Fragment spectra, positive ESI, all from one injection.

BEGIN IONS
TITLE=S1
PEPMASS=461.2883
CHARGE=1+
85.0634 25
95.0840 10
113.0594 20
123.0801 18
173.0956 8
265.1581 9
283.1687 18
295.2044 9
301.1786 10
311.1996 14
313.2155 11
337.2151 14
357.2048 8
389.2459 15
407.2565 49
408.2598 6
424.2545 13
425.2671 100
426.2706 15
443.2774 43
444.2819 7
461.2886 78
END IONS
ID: Neutral losses: H2O to 443.2774, 2 H2O to 425.2671, 3 H2O to 407.2565. Likely formula C27H40O6 ([M+H]+, ion C27H41O6+). Class: Steroids and steroid derivatives. It comes off at 274 s.

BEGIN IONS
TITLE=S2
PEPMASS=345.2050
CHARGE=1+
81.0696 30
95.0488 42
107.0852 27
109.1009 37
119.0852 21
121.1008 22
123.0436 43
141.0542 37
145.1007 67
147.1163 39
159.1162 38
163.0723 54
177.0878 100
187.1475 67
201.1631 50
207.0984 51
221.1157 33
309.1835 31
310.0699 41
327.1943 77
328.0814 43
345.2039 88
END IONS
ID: Neutral losses: H2O to 327.1943, 2 H2O to 309.1835. Fragment formulas: 327.1943 C21H27O3+, 187.1475 C14H19+, 145.1007 C11H13+. The ion is C21H29O4+. It comes off at 260 s.

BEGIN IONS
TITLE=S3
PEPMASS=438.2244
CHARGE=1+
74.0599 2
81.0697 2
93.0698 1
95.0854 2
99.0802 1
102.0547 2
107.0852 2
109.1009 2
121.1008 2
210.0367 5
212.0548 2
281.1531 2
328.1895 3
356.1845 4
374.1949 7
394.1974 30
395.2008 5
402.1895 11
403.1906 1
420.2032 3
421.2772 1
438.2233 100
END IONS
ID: Likely formula C24H33NO5 ([M+Na]+, ion C24H33NNaO5+). This scan alone may not settle the call. It comes off at 304 s.

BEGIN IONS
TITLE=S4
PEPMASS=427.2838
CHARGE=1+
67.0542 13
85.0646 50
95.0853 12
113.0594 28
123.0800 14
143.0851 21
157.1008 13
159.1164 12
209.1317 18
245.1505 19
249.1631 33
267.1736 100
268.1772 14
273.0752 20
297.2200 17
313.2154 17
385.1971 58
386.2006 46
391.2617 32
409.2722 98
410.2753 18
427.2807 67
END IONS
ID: Neutral losses: H2O to 409.2722. Tentative composition C27H39O4+. It comes off at 284 s.

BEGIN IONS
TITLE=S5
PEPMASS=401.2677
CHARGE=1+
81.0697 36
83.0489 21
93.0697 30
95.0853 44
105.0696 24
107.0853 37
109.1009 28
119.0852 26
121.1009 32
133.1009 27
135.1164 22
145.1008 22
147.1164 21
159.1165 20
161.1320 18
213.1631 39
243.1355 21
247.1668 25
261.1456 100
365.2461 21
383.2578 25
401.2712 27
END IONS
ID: Neutral losses: H2O to 383.2578, 2 H2O to 365.2461. Assigned ions: 213.1631 C16H21+, 107.0853 C8H11+, 95.0853 C7H11+. The ion is C25H37O4+. It comes off at 266 s.

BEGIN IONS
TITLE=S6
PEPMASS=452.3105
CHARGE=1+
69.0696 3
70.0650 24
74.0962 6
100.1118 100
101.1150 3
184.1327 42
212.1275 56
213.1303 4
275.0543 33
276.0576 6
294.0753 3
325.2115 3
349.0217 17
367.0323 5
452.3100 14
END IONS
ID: Fragment formulas: 212.1275 C11H18NO3+, 100.1118 C6H14N+. Likely formula C24H41N3O5 ([M+H]+, ion C24H42N3O5+). Class: Peptidomimetics. It comes off at 277 s.

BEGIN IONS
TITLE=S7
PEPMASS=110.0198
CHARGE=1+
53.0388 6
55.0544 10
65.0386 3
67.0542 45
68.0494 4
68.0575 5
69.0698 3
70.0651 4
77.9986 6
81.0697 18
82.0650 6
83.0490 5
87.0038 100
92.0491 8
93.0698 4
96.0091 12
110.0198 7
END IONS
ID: No confident match or formula. It comes off at 275 s.

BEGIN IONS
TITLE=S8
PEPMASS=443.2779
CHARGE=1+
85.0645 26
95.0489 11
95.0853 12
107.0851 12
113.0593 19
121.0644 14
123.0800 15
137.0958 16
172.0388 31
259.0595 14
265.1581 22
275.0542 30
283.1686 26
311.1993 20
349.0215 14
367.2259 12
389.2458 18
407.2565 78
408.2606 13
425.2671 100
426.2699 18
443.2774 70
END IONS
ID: Neutral losses: H2O to 425.2671, 2 H2O to 407.2565, 3 H2O to 389.2458. Assigned ions: 425.2671 C27H37O4+, 407.2565 C27H35O3+. Likely formula C27H38O5 ([M+H]+, ion C27H39O5+). It comes off at 280 s.
Structure candidates for C27H38O5 [M+H]+, most likely first: CC1CCC2(OC1)OC1CC3C4CC=C5CC(=O)CCC5(C)C4CC(=O)C3(C)C1(O)C2C: 13%; not listed: 87%

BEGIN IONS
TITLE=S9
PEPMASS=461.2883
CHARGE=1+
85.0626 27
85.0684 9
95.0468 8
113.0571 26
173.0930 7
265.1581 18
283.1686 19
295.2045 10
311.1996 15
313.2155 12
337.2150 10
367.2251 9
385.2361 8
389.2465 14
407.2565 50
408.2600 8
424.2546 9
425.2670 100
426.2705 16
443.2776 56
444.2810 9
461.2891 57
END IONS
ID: Neutral losses: H2O to 443.2776, 2 H2O to 425.2670, 3 H2O to 407.2565. Likely formula C27H40O6 ([M+H]+, ion C27H41O6+). It comes off at 296 s.

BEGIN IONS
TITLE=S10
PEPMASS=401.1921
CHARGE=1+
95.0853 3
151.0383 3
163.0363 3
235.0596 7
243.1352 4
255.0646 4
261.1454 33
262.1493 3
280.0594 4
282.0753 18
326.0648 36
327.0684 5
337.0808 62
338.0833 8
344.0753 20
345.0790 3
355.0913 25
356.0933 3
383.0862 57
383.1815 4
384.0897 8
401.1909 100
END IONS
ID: The ion is C21H30NaO6+. This scan alone may not settle the call. Some main peaks are unassigned, so the spectrum may be mixed. It comes off at 269 s.

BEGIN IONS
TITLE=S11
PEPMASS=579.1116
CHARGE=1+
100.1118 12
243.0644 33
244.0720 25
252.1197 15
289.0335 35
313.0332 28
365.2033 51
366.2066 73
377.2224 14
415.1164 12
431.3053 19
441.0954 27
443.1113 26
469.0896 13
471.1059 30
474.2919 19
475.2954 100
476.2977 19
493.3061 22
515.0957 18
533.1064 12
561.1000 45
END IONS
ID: Neutral losses: H2O to 561.1000, CH2O2 to 533.1064, CH2O2 + H2O to 515.0957. The ion is C29H23O13+. This scan alone may not settle the call. It comes off at 289 s.

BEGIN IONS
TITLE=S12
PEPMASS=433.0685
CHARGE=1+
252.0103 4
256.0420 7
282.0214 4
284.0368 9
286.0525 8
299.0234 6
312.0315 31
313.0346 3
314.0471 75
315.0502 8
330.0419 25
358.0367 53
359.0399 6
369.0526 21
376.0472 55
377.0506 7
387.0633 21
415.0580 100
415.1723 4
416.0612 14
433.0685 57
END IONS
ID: Likely iron adduct ion: FeC18H21N2O7+. It comes off at 268 s.

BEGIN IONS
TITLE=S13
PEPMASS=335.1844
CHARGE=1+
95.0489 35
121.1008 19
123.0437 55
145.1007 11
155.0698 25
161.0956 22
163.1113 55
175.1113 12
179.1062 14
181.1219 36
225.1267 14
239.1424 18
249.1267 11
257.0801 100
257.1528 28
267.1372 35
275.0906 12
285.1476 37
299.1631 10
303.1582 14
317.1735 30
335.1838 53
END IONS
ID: Neutral losses: H2O to 317.1735, CH4O to 303.1582, 2 H2O to 299.1631. Main product ions: 285.1476 C18H21O3+, 163.1113 C11H15O+, 123.0437 C7H7O2+. Likely formula C19H26O5 ([M+H]+, ion C19H27O5+). It comes off at 293 s.

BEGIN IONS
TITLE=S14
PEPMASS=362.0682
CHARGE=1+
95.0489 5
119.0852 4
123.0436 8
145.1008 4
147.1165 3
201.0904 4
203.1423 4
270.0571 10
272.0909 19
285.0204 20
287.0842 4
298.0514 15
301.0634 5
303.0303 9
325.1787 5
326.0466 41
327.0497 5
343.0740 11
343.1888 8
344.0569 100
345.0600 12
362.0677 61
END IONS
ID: Neutral losses: H2O to 344.0569, 2 H2O to 326.0466, CH2O2 + H2O to 298.0514. Likely formula C17H15NO6S ([M+H]+, ion C17H16NO6S+). It comes off at 259 s.

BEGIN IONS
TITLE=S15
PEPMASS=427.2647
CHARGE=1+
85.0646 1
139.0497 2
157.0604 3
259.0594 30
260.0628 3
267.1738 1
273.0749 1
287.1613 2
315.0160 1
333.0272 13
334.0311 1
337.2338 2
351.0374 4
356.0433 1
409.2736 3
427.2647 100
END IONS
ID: Fragments with one fitting formula: 157.0604 C6H9N2O3+, 139.0497 C6H7N2O2+. It comes off at 274 s.

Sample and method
Sample origin: Alternaria
MS platform: Q Exactive
Study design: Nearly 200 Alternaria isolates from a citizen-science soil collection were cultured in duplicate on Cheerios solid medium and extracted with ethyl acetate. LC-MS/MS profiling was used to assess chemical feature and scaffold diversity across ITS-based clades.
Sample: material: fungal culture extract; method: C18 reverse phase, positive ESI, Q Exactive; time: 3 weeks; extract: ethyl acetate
Title: Chemical and Genetic Fungal Diversity
Repository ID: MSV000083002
